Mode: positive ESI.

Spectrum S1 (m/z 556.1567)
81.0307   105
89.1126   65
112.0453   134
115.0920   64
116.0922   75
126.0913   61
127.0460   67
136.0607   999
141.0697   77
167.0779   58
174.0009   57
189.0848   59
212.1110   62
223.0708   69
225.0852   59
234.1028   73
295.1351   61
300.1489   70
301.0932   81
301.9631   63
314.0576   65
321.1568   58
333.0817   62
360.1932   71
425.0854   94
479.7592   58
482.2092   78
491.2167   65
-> Best ion formula, uncertain: C20H27N7O10P+. (p = 0.57). RT 2.6 min.
Structure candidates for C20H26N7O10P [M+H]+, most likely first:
- Cc1cn(C2CC(OP(=O)(O)OCC3OC(n4cnc5c(N)ncnc54)CC3O)C(CO)O2)c(=O)[nH]c1=O, p=0.38
- Cc1cn(C2CC(O)C(COP(=O)(O)OC3CC(n4cnc5c(N)ncnc54)OC3CO)O2)c(=O)[nH]c1=O, p=0.06
- other, p=0.56

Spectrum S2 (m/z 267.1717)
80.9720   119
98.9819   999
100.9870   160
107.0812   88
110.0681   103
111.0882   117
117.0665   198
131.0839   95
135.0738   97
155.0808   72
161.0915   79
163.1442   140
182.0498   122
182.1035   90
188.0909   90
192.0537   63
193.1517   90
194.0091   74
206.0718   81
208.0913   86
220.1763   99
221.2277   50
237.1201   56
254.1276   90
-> Best ion formula, uncertain: C12H28O4P+. Much of the strong signal is not assigned to this ion. RT 6.8 min.

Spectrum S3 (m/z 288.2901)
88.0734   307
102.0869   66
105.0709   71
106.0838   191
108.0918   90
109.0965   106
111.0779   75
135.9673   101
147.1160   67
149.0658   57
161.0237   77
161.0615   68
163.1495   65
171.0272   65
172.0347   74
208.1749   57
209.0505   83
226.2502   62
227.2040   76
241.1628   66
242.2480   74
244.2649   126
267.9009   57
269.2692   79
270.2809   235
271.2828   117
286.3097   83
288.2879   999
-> Best ion formula, uncertain: C17H38NO2+. RT 5.9 min.

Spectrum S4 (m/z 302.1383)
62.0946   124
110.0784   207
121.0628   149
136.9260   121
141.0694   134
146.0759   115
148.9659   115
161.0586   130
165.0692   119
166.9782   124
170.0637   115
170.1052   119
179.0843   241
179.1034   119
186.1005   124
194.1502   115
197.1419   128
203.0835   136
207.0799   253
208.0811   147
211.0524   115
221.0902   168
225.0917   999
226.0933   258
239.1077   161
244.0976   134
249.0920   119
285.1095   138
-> Composition C17H20NO4+; not identified further. Much of the strong signal is not assigned to this ion. RT 3.2 min.

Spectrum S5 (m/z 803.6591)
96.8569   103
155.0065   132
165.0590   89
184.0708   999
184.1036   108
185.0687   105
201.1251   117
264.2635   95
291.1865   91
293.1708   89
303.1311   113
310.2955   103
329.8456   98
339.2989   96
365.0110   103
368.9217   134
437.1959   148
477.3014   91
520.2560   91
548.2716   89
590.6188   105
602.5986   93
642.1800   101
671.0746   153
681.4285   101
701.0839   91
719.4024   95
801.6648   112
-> Best ion formula, uncertain: C45H92N2O7P+. A better scan would help confirm this. RT 6.6 min.

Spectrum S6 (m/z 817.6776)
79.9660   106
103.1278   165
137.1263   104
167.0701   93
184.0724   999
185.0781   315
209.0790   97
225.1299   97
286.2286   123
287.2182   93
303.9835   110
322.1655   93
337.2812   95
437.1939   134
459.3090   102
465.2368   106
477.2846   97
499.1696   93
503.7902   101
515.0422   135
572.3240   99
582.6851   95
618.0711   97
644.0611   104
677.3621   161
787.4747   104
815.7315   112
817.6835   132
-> Best ion formula, uncertain: C46H94N2O7P+. A better scan would help confirm this. RT 6.6 min.

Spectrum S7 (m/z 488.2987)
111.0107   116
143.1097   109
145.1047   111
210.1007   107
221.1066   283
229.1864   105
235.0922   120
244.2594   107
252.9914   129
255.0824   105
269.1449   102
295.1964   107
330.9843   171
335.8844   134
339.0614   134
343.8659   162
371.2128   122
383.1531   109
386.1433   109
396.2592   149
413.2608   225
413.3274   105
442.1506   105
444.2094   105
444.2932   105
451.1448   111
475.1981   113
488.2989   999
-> Best ion formula, uncertain: C26H43NNaO6+. A better scan would help confirm this. Much of the strong signal is not assigned to this ion. RT 4.7 min.

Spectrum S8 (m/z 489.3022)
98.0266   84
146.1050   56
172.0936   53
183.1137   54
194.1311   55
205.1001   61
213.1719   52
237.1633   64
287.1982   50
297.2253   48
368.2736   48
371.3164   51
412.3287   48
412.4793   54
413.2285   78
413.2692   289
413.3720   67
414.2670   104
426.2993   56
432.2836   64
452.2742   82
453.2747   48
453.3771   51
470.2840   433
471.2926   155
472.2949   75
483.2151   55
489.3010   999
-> [M+Na]+ of C26H43NO6; a weak lead is glycocholic acid, CC(CCC(=O)NCC(=O)O)C1CCC2C3C(O)CC4CC(O)CCC4(C)C3CC(O)C12C or something close to it. The selected precursor is its M+1 isotope peak. (p = 0.70). RT 5.1 min.

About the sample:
Species named by the depositors: Pseudomonas aeruginosa group
Acquired on: maXis
Study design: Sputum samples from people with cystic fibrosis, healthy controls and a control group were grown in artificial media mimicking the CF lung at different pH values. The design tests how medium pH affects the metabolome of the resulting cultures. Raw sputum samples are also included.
Setting: pH 7
Material: sputum culture in artificial CF medium
Health: cystic fibrosis
Project: WinCF pH Experiments
